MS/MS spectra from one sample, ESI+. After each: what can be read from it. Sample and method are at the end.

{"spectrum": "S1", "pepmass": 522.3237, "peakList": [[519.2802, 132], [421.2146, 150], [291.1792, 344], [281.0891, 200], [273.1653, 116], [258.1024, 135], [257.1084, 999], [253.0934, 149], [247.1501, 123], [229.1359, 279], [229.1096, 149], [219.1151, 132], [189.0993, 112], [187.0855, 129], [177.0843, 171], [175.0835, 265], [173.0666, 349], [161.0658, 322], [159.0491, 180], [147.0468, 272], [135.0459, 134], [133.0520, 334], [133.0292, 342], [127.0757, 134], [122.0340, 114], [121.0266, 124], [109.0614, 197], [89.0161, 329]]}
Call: By mass alone: 127.0757 C7H11O2+. RT 162 s.

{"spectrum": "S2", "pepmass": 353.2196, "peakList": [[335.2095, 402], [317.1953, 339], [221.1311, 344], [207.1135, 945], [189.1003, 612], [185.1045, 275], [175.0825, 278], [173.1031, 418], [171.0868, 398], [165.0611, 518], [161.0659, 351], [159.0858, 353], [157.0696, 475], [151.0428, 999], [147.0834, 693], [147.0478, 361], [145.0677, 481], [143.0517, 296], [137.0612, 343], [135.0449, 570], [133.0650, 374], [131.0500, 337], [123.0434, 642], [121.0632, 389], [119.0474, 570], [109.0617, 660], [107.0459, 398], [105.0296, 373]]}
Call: Precursor loses H2O to 335.2095. By mass alone: 173.1031 C6H13N4O2+. RT 164 s.

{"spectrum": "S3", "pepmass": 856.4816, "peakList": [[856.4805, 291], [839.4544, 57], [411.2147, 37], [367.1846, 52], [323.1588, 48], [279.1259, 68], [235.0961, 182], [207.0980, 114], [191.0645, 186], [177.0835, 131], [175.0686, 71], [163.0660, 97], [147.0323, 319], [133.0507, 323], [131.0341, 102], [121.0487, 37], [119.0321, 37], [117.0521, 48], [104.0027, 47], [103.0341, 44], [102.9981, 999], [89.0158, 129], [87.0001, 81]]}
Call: By mass alone: 133.0507 C6H5N4+, 131.0341 C5H7O4+. RT 154 s.

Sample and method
Sample origin: Pseudo-nitzschia multistriata
Mass spectrometer: impact HD
Study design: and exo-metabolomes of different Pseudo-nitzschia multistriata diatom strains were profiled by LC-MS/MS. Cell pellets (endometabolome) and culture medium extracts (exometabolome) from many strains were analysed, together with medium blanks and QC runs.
Extract: methanol; C18 solid phase extraction
Material: culture supernatant (exometabolome)
Dataset: Pseudo-nitzschia multistriata
MassIVE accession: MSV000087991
